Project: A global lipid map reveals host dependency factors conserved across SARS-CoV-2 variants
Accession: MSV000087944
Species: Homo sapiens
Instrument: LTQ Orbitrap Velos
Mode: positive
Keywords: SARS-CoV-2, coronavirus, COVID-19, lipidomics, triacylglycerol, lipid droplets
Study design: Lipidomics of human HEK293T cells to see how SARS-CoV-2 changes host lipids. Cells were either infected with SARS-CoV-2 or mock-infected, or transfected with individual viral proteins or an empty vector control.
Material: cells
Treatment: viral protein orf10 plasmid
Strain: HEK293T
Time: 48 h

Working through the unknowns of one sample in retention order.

{"spectrumId": 1, "precursorMz": 590.4294, "z": "1+", "rtSeconds": 407, "msms": [[121.066, 213, "C8H9O+"], [131.072, 55, "C6H11O3+"], [133.087, 999], [147.081, 116, "C10H11O+"], [149.097, 42, "C10H13O+"], [165.092, 295, "C10H13O2+"], [177.113, 278], [191.108, 60, "C12H15O2+"], [209.118, 138, "C12H17O3+"], [221.138, 40], [247.207, 395, "C17H27O+"], [273.223, 60, "C19H29O+"], [291.234, 687, "C19H31O2+"], [335.260, 72], [447.263, 50]]}
Assignment: [M+NH4]+ of C31H56O9; a weak lead is CCCCCCCCCc1ccc(OCCOCCOCCOCCOCCOCCOCCOCCO)cc1 or something close to it. (p = 0.52).
Chance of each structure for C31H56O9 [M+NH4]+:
  0.32 CCCCCCCCCc1ccc(OCCOCCOCCOCCOCCOCCOCCOCCO)cc1
  0.06 CCCCCCC(C)(C)c1ccc(OCCOCCOCCOCCOCCOCCOCCOCCO)cc1
  0.04 CCC(C)CCC(CC)c1ccc(OCCOCCOCCOCCOCCOCCOCCOCCO)cc1
  0.04 CCCCC(CCCC)c1ccc(OCCOCCOCCOCCOCCOCCOCCOCCO)cc1
  0.03 CCCCCC(C)(CC)c1ccc(OCCOCCOCCOCCOCCOCCOCCOCCO)cc1
  0.51 not listed

{"spectrumId": 2, "precursorMz": 546.4030, "z": "1+", "rtSeconds": 407, "msms": [[121.066, 282, "C8H9O+"], [133.087, 999], [147.081, 105, "C10H11O+"], [149.097, 49, "C10H13O+"], [165.092, 391, "C10H13O2+"], [177.113, 261], [191.108, 44, "C12H15O2+"], [209.119, 206, "C12H17O3+"], [247.207, 439, "C17H27O+"], [273.223, 43, "C19H29O+"], [291.234, 709, "C19H31O2+"], [315.182, 41, "C16H27O6+"], [335.260, 55], [403.235, 144, "C20H35O8+ (C9H21N lost)"], [529.375, 47, "C29H53O8+ (NH3 lost)"]]}
Assignment: [M+NH4]+ of C29H52O8; a weak lead is CCCCCCCCCc1ccc(OCCOCCOCCOCCOCCOCCOCCO)cc1 or something close to it. (p = 0.51).
Chance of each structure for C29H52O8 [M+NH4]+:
  0.21 CCCCCCCCCc1ccc(OCCOCCOCCOCCOCCOCCOCCO)cc1
  0.17 CCCCCCC(C)(C)c1ccc(OCCOCCOCCOCCOCCOCCOCCO)cc1
  0.62 not listed

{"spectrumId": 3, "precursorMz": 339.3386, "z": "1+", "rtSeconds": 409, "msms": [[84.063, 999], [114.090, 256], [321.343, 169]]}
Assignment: Composition C21H43N2O+; not identified further. This scan alone may not settle the call. Much of the strong signal is not assigned to this ion.

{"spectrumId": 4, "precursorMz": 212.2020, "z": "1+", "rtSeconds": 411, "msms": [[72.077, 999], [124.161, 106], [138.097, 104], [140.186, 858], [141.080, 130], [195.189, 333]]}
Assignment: Tentative composition C13H26NO+. Much of the strong signal is not assigned to this ion.

{"spectrumId": 5, "precursorMz": 329.3181, "z": "1+", "rtSeconds": 417, "msms": [[268.265, 999, "C17H34NO+ (C2H7NO lost)"], [329.321, 177, "C19H41N2O2+ (precursor)"]]}
Assignment: Composition C19H41N2O2+; not identified further. This scan alone may not settle the call. (p = 0.94).
Chance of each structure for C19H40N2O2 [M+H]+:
  0.30 N,N-dimethyl-3-(tetradecanoylamino)propan-1-amine oxide, CCCCCCCCCCCCCC(=O)NCCC[N+](C)(C)[O-]
  0.03 N-[2-(2-hydroxyethylamino)ethyl]pentadecanamide, CCCCCCCCCCCCCCC(=O)NCCNCCO
  0.67 not listed

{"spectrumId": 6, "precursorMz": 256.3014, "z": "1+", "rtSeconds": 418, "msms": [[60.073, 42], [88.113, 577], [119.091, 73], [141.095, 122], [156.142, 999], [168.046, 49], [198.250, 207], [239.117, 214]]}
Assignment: Tentative composition C17H38N+. Much of the strong signal is not assigned to this ion.

{"spectrumId": 7, "precursorMz": 502.3765, "rtSeconds": 425, "msms": [[119.085, 43], [121.066, 229, "C8H9O+"], [133.087, 984], [147.081, 70, "C10H11O+"], [165.092, 541, "C10H13O2+"], [177.113, 327], [191.107, 49, "C12H15O2+"], [209.118, 301, "C12H17O3+"], [247.207, 266, "C17H27O+"], [264.268, 46], [271.155, 141, "C14H23O5+"], [291.234, 809], [315.180, 70], [330.279, 57], [335.261, 87], [359.208, 999, "C18H31O7+ (C9H21N lost)"], [361.275, 520], [485.350, 267, "C27H49O7+ (NH3 lost)"]]}
Assignment: [M+NH4]+ of C27H48O7; a weak lead is CCCCCCCCCc1ccc(OCCOCCOCCOCCOCCOCCO)cc1 or something close to it. (p = 0.51).
Chance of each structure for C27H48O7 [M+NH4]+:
  0.21 CCCCCCCCCc1ccc(OCCOCCOCCOCCOCCOCCO)cc1
  0.09 CCCCCCC(C)(C)c1ccc(OCCOCCOCCOCCOCCOCCO)cc1
  0.70 not listed

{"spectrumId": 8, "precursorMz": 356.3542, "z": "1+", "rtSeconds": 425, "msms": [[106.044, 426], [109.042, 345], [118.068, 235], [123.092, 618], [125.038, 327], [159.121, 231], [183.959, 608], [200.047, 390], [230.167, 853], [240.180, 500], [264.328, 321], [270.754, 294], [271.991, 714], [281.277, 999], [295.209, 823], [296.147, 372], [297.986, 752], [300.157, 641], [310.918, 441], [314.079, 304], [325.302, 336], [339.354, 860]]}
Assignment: Tentative composition C22H46NO2+. Much of the strong signal is not assigned to this ion.

{"spectrumId": 9, "precursorMz": 678.4827, "z": "1+", "rtSeconds": 426, "msms": [[114.009, 41], [121.066, 96, "C8H9O+"], [129.829, 40], [133.087, 999, "C6H13O3+"], [147.081, 134, "C10H11O+"], [149.097, 68, "C10H13O+"], [165.092, 174, "C10H13O2+"], [177.113, 237, "C8H17O4+"], [191.108, 71, "C12H15O2+"], [209.118, 95, "C12H17O3+"], [221.140, 61, "C10H21O5+"], [247.207, 490, "C17H27O+"], [254.907, 42], [273.223, 57, "C19H29O+"], [273.932, 41], [291.233, 775, "C19H31O2+"], [335.265, 40], [556.332, 40]]}
Assignment: [M+NH4]+ of C35H64O11; a weak lead is CCCCCCCCCc1ccc(OCCOCCOCCOCCOCCOCCOCCOCCOCCOCCO)cc1 or something close to it. Likely class: Phenol ethers. (p = 0.52).
Chance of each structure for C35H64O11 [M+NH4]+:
  0.34 CCCCCCCCCc1ccc(OCCOCCOCCOCCOCCOCCOCCOCCOCCOCCO)cc1
  0.06 CC(C)CC(C)CC(C)c1ccc(OCCOCCOCCOCCOCCOCCOCCOCCOCCOCCO)cc1
  0.06 CCC(C)CCC(CC)c1ccc(OCCOCCOCCOCCOCCOCCOCCOCCOCCOCCO)cc1
  0.04 CCCCCCC(C)(C)c1ccc(OCCOCCOCCOCCOCCOCCOCCOCCOCCOCCO)cc1
  0.03 CC(C)CCCCCCc1ccc(OCCOCCOCCOCCOCCOCCOCCOCCOCCOCCO)cc1
  0.47 not listed

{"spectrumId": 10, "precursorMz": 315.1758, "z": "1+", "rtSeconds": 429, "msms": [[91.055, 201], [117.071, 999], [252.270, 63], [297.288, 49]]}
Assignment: Ranked ion formulas (unconfirmed): C23H23O+ 0.82. If C23H23O+: peaks explained: 117.071 C9H9+, 91.055 C7H7+.

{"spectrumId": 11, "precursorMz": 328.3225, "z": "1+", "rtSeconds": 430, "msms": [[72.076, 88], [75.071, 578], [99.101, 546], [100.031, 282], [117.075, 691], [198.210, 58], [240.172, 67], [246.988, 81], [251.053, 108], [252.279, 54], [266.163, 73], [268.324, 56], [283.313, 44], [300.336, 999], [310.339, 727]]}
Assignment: Tentative composition C20H42NO2+. Much of the strong signal is not assigned to this ion.

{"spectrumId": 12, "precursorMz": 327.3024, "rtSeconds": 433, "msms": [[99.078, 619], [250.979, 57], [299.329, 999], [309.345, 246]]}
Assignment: Composition C19H39N2O2+; not identified further. This scan alone may not settle the call. Much of the strong signal is not assigned to this ion.

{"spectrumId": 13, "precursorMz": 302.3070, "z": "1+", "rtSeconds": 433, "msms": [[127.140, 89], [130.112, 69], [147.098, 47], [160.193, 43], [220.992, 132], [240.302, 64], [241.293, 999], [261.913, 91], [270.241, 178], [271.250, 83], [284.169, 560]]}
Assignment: Tentative composition C18H40NO2+. Much of the strong signal is not assigned to this ion.

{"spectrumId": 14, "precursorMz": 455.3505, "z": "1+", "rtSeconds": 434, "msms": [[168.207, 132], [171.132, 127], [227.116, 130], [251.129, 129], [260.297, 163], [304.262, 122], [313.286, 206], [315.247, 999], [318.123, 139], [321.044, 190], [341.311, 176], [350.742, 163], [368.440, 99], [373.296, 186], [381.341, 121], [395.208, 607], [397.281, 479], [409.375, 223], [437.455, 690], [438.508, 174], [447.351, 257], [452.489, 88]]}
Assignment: Tentative composition C25H47N2O5+. This scan alone may not settle the call. Much of the strong signal is not assigned to this ion.

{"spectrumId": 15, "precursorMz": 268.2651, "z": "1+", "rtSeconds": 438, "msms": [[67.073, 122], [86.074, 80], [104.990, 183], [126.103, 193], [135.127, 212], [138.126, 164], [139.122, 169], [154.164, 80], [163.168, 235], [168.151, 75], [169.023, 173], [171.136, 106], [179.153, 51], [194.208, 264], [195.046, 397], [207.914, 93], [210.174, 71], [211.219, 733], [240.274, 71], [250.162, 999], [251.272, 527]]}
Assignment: Tentative composition C17H34NO+. This scan alone may not settle the call. Much of the strong signal is not assigned to this ion.

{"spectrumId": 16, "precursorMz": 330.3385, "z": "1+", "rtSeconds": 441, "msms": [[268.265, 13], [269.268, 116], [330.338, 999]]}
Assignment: Composition C20H44NO2+; not identified further. This scan alone may not settle the call.

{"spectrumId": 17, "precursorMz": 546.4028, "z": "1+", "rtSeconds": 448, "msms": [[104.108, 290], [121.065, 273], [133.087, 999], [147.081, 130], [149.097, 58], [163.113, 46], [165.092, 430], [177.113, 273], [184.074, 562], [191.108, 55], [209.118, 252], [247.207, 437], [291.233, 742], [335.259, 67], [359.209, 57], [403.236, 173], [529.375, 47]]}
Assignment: Fragments with one fitting formula: 165.092 C10H13O2+, 149.097 C10H13O+, 147.081 C10H11O+, 133.087 C6H13O3+, 121.065 C8H9O+, 104.108 C5H14NO+.

{"spectrumId": 18, "precursorMz": 590.4294, "z": "1+", "rtSeconds": 449, "msms": [[121.065, 228, "C8H9O+"], [131.071, 64, "C6H11O3+"], [133.087, 999], [147.081, 131, "C10H11O+"], [149.097, 69, "C10H13O+"], [165.092, 303, "C10H13O2+"], [177.114, 239], [209.119, 107, "C12H17O3+"], [247.207, 458, "C17H27O+"], [273.225, 50], [291.233, 771, "C19H31O2+"], [323.984, 49], [447.263, 67, "C22H39O9+ (C9H21N lost)"]]}
Assignment: [M+NH4]+ of C31H56O9; a weak lead is CCCCCCCCCc1ccc(OCCOCCOCCOCCOCCOCCOCCOCCO)cc1 or something close to it. (p = 0.52).
Chance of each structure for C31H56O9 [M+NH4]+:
  0.29 CCCCCCCCCc1ccc(OCCOCCOCCOCCOCCOCCOCCOCCO)cc1
  0.04 CCC(C)CCC(CC)c1ccc(OCCOCCOCCOCCOCCOCCOCCOCCO)cc1
  0.04 CCCCCCC(C)(C)c1ccc(OCCOCCOCCOCCOCCOCCOCCOCCO)cc1
  0.03 CCCCC(CCCC)c1ccc(OCCOCCOCCOCCOCCOCCOCCOCCO)cc1
  0.60 not listed

{"spectrumId": 19, "precursorMz": 678.4821, "z": "1+", "rtSeconds": 452, "msms": [[100.004, 55], [106.123, 56], [121.066, 171, "C8H9O+"], [131.072, 102], [133.087, 999, "C6H13O3+"], [147.082, 119], [149.098, 62], [165.092, 197, "C10H13O2+"], [177.113, 230, "C8H17O4+"], [209.120, 60], [247.207, 470, "C17H27O+"], [273.223, 101, "C19H29O+"], [274.216, 57], [289.256, 79], [291.233, 699, "C19H31O2+"], [389.661, 54], [418.740, 57], [452.022, 55], [501.068, 52], [516.967, 54], [536.385, 56], [553.122, 63]]}
Assignment: [M+NH4]+ of C35H64O11; a weak lead is CCCCCCCCCc1ccc(OCCOCCOCCOCCOCCOCCOCCOCCOCCOCCO)cc1 or something close to it. Likely class: Phenol ethers. (p = 0.52).
Chance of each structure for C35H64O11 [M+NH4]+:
  0.34 CCCCCCCCCc1ccc(OCCOCCOCCOCCOCCOCCOCCOCCOCCOCCO)cc1
  0.06 CC(C)CC(C)CC(C)c1ccc(OCCOCCOCCOCCOCCOCCOCCOCCOCCOCCO)cc1
  0.06 CCC(C)CCC(CC)c1ccc(OCCOCCOCCOCCOCCOCCOCCOCCOCCOCCO)cc1
  0.04 CCCCCCC(C)(C)c1ccc(OCCOCCOCCOCCOCCOCCOCCOCCOCCOCCO)cc1
  0.03 CC(C)CCCCCCc1ccc(OCCOCCOCCOCCOCCOCCOCCOCCOCCOCCO)cc1
  0.47 not listed

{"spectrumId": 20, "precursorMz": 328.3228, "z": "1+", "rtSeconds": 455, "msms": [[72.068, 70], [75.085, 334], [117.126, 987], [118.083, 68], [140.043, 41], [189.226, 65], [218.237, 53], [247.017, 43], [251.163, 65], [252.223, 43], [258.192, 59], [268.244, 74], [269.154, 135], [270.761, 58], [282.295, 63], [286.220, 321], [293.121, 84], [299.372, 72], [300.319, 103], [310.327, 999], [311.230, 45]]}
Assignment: Tentative composition C20H42NO2+. Much of the strong signal is not assigned to this ion.

{"spectrumId": 21, "precursorMz": 518.3246, "z": "1+", "rtSeconds": 462, "msms": [[104.108, 547, "C5H14NO+"], [146.983, 72, "C2H5NaO4P+"], [313.276, 42, "C19H37O3+"], [459.250, 999, "C21H41NaO7P+ (C3H9N lost)"], [518.324, 105, "C24H50NNaO7P+ (precursor)"]]}
Assignment: Probably LPC 16:0, C24H50NO7P, as [M+Na]+. (p = 0.73)

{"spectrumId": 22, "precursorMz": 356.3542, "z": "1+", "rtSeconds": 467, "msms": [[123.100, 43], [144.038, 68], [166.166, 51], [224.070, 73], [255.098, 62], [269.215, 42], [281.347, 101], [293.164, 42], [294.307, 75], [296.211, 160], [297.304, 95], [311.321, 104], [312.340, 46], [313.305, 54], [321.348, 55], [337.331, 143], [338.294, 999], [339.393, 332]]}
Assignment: Tentative composition C22H46NO2+. Much of the strong signal is not assigned to this ion.
